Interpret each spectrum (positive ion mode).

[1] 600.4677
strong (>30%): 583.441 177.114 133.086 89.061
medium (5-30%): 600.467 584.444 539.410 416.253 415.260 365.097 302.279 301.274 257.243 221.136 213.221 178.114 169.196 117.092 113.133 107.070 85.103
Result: [M+NH4]+ of C30H62O10; a weak lead is Polidocanol, CCCCCCCCCCCCOCCOCCOCCOCCOCCOCCOCCOCCOCCO or something close to it. Likely class: Organooxygen compounds. (p = 0.57). It comes off at 439 s.
Assigned peaks: 89.061 C4H9O2+ | 107.070 C4H11O3+ | 113.133 C8H17+ | 133.086 C6H13O3+ | 169.196 C12H25+ | 213.221 C14H29O+ | 301.274 C18H37O3+ | 583.441 C30H63O10+ loss of NH3 | 600.467 C30H66NO10+ precursor
Candidates for C30H62O10 [M+NH4]+, with the chance of each: Polidocanol, CCCCCCCCCCCCOCCOCCOCCOCCOCCOCCOCCOCCOCCO, p=0.57 | none of these, p=0.43

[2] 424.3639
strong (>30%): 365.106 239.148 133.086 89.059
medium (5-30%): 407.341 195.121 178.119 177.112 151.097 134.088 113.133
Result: [M+NH4]+ of C22H46O6; a weak lead is Laureth-5, CCCCCCCCCCCCOCCOCCOCCOCCOCCO or something close to it. Likely class: Organooxygen compounds. (p = 0.66). It comes off at 443 s.
Assigned peaks: 113.133 C8H17+ | 151.097 C6H15O4+
Candidates for C22H46O6 [M+NH4]+, with the chance of each: Laureth-5, CCCCCCCCCCCCOCCOCCOCCOCCOCCO, p=0.66 | CCCCCCCCCCC(C)OCCOCCOCCOCCOCCO, p=0.06 | none of these, p=0.28

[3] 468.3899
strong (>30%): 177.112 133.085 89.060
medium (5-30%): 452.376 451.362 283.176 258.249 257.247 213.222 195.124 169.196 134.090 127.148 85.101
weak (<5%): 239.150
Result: Ion C24H54NO7+, likely [M+NH4]+ of C24H50O7; structure open. Likely class: Organooxygen compounds. (p = 0.82). It comes off at 443 s.
Assigned peaks: 85.101 C6H13+ | 127.148 C9H19+ | 169.196 C12H25+ | 195.124 C8H19O5+ | 213.222 C14H29O+ | 257.247 C16H33O2+ | 283.176 C12H27O7+ loss of C12H27N | 451.362 C24H51O7+ loss of NH3
Candidates for C24H50O7 [M+NH4]+, with the chance of each: Hexaethylene glycol monododecyl ether, CCCCCCCCCCCCOCCOCCOCCOCCOCCOCCO, p=0.38 | CCCCCCCCCCC(C)OCCOCCOCCOCCOCCOCCO (in silico), p=0.05 | none of these, p=0.57

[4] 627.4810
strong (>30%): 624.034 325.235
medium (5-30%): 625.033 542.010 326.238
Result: Ion formula C34H68NaO8+; adduct and structure open. Some main peaks are unassigned, so the spectrum may be mixed. It comes off at 435 s.

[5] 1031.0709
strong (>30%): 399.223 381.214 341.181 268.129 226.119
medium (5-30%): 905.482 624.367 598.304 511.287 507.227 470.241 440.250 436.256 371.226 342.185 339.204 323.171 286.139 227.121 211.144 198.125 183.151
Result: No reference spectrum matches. No formula scored well. It comes off at 311 s.

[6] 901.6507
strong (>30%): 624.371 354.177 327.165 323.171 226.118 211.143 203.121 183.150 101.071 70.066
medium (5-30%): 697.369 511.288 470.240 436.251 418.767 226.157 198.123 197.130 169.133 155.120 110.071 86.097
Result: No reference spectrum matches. No formula scored well. Fragments with one fitting formula: 169.133 C9H17N2O+, 110.071 C5H8N3+, 101.071 C4H9N2O+, 86.097 C5H12N+. It comes off at 308 s.

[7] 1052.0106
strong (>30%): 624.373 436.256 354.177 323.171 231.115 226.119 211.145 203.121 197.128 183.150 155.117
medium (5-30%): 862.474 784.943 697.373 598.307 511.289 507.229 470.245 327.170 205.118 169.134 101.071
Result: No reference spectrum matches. No formula scored well. Fragments with one fitting formula: 169.134 C9H17N2O+, 101.071 C4H9N2O+. It comes off at 316 s.

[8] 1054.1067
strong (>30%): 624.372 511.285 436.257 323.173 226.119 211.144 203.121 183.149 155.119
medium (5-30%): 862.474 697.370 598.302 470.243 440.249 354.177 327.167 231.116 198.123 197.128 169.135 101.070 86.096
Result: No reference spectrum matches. No formula scored well. Fragments with one fitting formula: 86.096 C5H12N+. It comes off at 310 s.

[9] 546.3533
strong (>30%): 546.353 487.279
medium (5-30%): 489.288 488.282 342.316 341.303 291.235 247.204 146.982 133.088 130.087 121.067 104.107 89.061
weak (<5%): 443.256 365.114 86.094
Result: Tentatively the lipid LPC 18:0 (C26H54NO7P, [M+Na]+). (p = 0.53). It comes off at 429 s.
Assigned peaks: 104.107 C5H14NO+ | 130.087 C6H12NO2+ | 146.982 C2H5NaO4P+ | 247.204 C15H28NaO+ | 342.316 C24H40N+ | 487.279 C23H45NaO7P+ loss of C3H9N | 546.353 C26H54NNaO7P+ precursor

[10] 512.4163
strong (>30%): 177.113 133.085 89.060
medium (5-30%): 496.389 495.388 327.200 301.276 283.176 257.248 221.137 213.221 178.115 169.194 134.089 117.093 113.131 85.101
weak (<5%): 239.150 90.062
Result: [M+NH4]+ of C26H54O8; a weak lead is Dodecylheptaglycol, CCCCCCCCCCCCOCCOCCOCCOCCOCCOCCOCCO or something close to it. Likely class: Organooxygen compounds. (p = 0.68). It comes off at 441 s.
Assigned peaks: 85.101 C6H13+ | 89.060 C4H9O2+ | 133.085 C6H13O3+ | 177.113 C8H17O4+ | 213.221 C14H29O+ | 239.150 C10H23O6+ | 257.248 C16H33O2+ | 283.176 C12H27O7+ | 495.388 C26H55O8+ loss of NH3
Candidates for C26H54O8 [M+NH4]+, with the chance of each: Dodecylheptaglycol, CCCCCCCCCCCCOCCOCCOCCOCCOCCOCCOCCO, p=0.68 | none of these, p=0.32

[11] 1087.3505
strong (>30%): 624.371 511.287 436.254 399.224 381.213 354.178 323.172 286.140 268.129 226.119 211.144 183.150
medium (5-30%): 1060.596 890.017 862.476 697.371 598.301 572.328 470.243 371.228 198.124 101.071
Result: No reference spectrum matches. No formula scored well. Fragments with one fitting formula: 101.071 C4H9N2O+. It comes off at 318 s.

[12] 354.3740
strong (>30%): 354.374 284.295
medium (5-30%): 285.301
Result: amylamine-C18:0, CCCCCCCCCCCCCCCCCC(=O)NCCCCC or a close isomer (C23H47NO, [M+H]+). Likely class: Fatty Acyls. This scan alone may not settle the call. (p = 0.92). It comes off at 574 s.
Assigned peaks: 284.295 C18H38NO+ loss of C5H10 | 354.374 C23H48NO+ precursor

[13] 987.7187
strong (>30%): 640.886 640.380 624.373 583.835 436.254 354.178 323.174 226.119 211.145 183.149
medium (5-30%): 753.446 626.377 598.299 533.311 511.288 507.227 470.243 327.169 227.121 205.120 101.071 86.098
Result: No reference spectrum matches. No formula scored well. Fragments with one fitting formula: 101.071 C4H9N2O+. It comes off at 316 s.

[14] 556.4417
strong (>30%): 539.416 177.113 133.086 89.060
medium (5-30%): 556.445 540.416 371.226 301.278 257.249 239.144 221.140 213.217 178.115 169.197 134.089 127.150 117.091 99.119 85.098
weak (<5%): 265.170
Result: Ion C28H62NO9+, likely [M+NH4]+ of C28H58O9; structure open. Likely class: Organooxygen compounds. This scan alone may not settle the call. (p = 0.91). It comes off at 439 s.
Assigned peaks: 89.060 C4H9O2+ | 117.091 C6H13O2+ | 133.086 C6H13O3+ | 239.144 C17H19O+ | 539.416 C28H59O9+ loss of NH3 | 556.445 C28H62NO9+ precursor
Candidates for C28H58O9 [M+NH4]+, with the chance of each: Octaethylene glycol monododecyl ether, CCCCCCCCCCCCOCCOCCOCCOCCOCCOCCOCCOCCO, p=0.46 | CCCCCCCCCCC(C)OCCOCCOCCOCCOCCOCCOCCOCCO (in silico), p=0.03 | none of these, p=0.51

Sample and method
Source: Homo sapiens
Instrument: maXis
Study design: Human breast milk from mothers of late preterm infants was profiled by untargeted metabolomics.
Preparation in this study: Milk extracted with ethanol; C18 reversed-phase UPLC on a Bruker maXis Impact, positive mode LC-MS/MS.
Extract: ethanol
Clinical group: healthy
Method: C18 RP-UPLC, positive mode, Bruker maXis Impact
Material: breast milk
Keywords: SEED, untargeted metabolomics, human breast milk
